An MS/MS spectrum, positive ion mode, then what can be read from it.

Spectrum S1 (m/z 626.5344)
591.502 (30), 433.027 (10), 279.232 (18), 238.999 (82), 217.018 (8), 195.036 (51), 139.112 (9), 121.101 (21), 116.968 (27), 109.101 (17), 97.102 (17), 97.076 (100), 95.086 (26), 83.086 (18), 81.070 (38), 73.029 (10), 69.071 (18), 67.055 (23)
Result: Tentative composition C37H72NO6+. This scan alone may not settle the call. RT = 9.9 min

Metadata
Species: Homo sapiens
Mass spectrometer: Q-Exactive MS
Study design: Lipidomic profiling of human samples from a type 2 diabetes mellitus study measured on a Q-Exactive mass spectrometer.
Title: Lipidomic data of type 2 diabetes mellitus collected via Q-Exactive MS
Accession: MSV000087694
